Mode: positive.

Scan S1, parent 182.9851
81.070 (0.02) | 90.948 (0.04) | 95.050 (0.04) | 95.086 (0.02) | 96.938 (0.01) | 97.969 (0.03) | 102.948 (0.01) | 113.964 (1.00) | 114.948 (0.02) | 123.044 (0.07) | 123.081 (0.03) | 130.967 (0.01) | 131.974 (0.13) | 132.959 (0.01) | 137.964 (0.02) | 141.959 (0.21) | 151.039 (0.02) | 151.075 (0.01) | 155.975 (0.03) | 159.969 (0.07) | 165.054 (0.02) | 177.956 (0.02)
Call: Likely inorganic or metal-containing ion. RT = 13 s

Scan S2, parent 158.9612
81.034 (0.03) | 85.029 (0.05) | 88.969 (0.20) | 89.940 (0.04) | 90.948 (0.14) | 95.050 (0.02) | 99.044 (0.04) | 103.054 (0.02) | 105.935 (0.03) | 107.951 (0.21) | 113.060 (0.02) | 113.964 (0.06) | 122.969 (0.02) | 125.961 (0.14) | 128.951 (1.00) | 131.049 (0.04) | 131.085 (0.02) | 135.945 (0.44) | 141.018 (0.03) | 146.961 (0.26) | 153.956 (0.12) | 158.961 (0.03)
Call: Likely inorganic or metal-containing ion. RT = 16 s

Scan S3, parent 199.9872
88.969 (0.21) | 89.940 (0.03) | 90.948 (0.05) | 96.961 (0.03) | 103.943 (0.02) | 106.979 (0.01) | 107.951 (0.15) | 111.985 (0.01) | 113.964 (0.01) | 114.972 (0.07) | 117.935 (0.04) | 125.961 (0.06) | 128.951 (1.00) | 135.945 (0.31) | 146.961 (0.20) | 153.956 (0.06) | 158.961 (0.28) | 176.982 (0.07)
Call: Likely inorganic or metal-containing ion. RT = 18 s

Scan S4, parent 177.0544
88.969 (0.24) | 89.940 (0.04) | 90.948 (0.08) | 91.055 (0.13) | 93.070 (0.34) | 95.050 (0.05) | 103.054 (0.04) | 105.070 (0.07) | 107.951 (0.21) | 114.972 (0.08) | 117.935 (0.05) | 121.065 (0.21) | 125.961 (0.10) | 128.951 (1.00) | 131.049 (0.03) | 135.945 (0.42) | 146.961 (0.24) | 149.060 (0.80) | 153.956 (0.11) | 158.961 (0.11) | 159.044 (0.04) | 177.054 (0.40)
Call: Best ion formula, uncertain: C10H9O3+. Much of the strong signal is not assigned to this ion. RT = 19 s

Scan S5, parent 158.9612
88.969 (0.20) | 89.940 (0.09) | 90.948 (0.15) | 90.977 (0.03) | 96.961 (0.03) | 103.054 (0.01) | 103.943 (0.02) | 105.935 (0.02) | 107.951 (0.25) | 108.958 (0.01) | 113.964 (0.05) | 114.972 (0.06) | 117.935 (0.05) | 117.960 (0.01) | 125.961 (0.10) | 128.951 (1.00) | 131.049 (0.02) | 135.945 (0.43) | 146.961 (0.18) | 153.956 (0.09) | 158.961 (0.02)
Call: Likely inorganic or metal-containing ion. RT = 21 s

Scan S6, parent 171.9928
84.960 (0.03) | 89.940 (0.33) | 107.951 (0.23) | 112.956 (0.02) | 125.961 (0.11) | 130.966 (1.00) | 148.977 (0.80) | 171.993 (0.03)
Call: Likely inorganic or metal-containing ion. RT = 22 s

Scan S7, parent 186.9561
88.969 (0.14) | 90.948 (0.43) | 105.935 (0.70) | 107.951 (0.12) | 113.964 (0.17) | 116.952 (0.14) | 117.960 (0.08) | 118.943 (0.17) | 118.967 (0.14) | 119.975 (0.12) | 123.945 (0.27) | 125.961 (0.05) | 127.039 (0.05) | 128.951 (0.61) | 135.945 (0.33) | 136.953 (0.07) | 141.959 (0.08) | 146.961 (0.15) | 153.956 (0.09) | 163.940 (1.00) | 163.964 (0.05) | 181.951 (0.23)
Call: Likely inorganic or metal-containing ion. RT = 23 s

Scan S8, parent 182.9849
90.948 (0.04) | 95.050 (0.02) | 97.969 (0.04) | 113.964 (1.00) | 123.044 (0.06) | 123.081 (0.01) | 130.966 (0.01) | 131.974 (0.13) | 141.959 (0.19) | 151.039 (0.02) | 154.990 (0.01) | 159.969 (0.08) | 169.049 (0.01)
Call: Likely inorganic or metal-containing ion. RT = 24 s

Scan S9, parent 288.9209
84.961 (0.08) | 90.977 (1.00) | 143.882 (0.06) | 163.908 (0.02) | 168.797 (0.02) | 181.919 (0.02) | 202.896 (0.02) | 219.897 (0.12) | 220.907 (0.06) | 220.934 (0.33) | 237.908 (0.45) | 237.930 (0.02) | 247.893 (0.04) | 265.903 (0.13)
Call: Likely inorganic or metal-containing ion. RT = 25 s

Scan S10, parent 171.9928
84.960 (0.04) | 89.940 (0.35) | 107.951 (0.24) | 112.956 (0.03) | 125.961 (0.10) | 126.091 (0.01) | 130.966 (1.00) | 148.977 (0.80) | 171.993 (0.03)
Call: Likely inorganic or metal-containing ion. RT = 27 s

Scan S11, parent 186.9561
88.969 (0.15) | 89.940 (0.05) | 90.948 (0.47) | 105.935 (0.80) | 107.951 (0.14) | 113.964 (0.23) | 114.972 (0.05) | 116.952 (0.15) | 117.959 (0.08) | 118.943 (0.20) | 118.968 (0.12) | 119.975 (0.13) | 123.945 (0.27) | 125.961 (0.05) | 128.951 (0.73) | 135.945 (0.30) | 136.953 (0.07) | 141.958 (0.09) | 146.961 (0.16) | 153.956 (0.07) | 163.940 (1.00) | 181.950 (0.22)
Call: Likely inorganic or metal-containing ion. RT = 28 s

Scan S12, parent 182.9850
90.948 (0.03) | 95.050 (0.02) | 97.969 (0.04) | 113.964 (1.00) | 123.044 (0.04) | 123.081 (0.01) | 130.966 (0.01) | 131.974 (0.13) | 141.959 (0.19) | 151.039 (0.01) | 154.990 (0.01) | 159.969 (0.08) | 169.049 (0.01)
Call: Likely inorganic or metal-containing ion. RT = 29 s

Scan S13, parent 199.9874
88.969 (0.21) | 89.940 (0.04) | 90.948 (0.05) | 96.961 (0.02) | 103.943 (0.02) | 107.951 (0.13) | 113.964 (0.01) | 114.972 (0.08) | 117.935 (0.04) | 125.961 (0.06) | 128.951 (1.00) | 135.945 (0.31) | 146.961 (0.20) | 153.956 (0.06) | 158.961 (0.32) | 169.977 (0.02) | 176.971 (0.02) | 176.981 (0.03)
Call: Likely inorganic or metal-containing ion. RT = 29 s

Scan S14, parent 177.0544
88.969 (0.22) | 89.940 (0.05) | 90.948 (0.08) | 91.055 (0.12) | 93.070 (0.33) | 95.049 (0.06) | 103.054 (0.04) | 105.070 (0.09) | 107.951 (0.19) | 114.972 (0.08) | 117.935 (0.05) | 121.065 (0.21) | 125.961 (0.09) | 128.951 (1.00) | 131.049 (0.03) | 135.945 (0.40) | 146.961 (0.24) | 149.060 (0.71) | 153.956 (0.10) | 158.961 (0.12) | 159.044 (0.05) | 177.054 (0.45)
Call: Best ion formula, uncertain: C10H9O3+. Much of the strong signal is not assigned to this ion. RT = 29 s

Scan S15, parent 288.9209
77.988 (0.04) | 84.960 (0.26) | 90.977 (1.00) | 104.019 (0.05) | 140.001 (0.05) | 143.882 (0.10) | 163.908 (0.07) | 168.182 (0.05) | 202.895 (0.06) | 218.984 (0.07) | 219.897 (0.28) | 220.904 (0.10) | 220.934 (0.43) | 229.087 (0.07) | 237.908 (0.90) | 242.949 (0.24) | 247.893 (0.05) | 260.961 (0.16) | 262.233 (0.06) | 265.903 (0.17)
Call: Likely inorganic or metal-containing ion. RT = 30 s

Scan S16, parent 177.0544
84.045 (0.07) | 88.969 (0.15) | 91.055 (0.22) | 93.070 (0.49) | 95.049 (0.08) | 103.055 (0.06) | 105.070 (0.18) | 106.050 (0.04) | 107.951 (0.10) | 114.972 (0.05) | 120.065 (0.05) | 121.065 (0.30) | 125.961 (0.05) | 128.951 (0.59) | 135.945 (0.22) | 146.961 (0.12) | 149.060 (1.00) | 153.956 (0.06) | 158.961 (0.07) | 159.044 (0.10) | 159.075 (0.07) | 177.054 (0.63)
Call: Best ion formula, uncertain: C10H9O3+. RT = 35 s.
Peaks:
  177.054: precursor
  159.044: C10H7O2+ (loss of H2O)
  149.060: C9H9O2+ (loss of CO)
  121.065: C8H9O+ (loss of C2O2)
  105.070: C8H9+ (loss of C2O3)
  103.055: C8H7+ (loss of C2H2O3)
  95.049: C6H7O+ (loss of C4H2O2)
  93.070: C7H9+ (loss of C3O3)
  91.055: C7H7+ (loss of C3H2O3)

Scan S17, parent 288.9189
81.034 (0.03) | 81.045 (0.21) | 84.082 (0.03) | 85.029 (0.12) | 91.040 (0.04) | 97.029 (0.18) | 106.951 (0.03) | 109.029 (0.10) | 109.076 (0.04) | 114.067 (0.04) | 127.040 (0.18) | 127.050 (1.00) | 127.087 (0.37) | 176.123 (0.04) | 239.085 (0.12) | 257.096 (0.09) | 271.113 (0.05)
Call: Likely inorganic or metal-containing ion. This scan alone may not settle the call. RT = 35 s

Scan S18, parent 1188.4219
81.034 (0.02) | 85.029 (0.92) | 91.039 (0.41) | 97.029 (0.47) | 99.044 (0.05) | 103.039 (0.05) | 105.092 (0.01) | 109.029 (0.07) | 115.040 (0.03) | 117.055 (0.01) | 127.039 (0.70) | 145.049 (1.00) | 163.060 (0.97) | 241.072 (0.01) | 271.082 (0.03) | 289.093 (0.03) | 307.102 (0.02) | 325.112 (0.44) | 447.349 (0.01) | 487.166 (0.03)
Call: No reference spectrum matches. No confident formula. Low-mass fragments fit 127.039 C6H7O3+, 109.029 C6H5O2+, 103.039 C4H7O3+, 97.029 C5H5O2+, 91.039 C3H7O3+, 85.029 C4H5O2+. RT = 37 s

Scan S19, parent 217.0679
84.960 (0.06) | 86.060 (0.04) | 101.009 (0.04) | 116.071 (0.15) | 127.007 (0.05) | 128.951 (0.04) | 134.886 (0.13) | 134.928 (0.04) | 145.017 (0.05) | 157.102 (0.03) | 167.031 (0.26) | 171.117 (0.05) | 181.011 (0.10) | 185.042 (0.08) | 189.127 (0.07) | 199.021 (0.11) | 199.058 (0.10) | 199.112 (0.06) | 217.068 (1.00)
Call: Ion C7H14NaO6+, likely [M+Na]+ of C7H14O6; structure open. RT = 45 s

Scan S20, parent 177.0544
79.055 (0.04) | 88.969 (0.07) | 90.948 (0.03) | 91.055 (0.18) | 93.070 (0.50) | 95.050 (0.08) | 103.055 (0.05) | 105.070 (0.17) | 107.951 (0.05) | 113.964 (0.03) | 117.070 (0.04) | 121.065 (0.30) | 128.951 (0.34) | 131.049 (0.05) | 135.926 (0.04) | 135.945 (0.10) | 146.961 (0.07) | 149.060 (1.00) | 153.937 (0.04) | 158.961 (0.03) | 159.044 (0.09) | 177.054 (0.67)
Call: Best ion formula, uncertain: C10H9O3+. RT = 46 s.
Peaks:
  177.054: precursor
  159.044: C10H7O2+ (loss of H2O)
  149.060: C9H9O2+ (loss of CO)
  131.049: C9H7O+ (loss of CH2O2)
  121.065: C8H9O+ (loss of C2O2)
  105.070: C8H9+ (loss of C2O3)
  103.055: C8H7+ (loss of C2H2O3)
  95.050: C6H7O+ (loss of C4H2O2)
  93.070: C7H9+ (loss of C3O3)
  91.055: C7H7+ (loss of C3H2O3)

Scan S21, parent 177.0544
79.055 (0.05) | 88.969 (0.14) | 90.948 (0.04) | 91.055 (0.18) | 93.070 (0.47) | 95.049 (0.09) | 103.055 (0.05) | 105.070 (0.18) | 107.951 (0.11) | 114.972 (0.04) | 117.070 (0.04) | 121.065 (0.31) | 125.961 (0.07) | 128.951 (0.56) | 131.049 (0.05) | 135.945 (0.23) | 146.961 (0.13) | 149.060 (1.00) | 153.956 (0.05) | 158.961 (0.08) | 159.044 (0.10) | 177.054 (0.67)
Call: Best ion formula, uncertain: C10H9O3+. RT = 52 s.
Peaks:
  177.054: precursor
  159.044: C10H7O2+ (loss of H2O)
  149.060: C9H9O2+ (loss of CO)
  131.049: C9H7O+ (loss of CH2O2)
  121.065: C8H9O+ (loss of C2O2)
  105.070: C8H9+ (loss of C2O3)
  103.055: C8H7+ (loss of C2H2O3)
  95.049: C6H7O+ (loss of C4H2O2)
  93.070: C7H9+ (loss of C3O3)
  91.055: C7H7+ (loss of C3H2O3)
  79.055: C6H7+ (loss of C4H2O3)

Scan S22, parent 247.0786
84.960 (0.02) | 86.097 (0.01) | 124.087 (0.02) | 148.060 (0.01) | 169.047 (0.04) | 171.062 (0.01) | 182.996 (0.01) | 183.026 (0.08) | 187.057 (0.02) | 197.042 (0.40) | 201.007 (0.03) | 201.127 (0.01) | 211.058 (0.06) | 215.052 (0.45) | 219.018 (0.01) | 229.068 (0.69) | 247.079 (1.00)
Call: Ion C8H16NaO7+, likely [M+Na]+ of C8H16O7; structure open. RT = 54 s.
Peaks:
  247.079: precursor
  229.068: C8H14NaO6+ (loss of H2O)
  215.052: C7H12NaO6+ (loss of CH4O)
  169.047: C6H10NaO4+ (loss of C2H6O3)

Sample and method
Sample origin: Stachytarpheta cayennensis
Mass spectrometer: Q Exactive
Method: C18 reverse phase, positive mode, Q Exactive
Material: plant
Extract: methanol-water (4:1)
Latitude and longitude as deposited: 21.62 N, 158.02 W
Dataset: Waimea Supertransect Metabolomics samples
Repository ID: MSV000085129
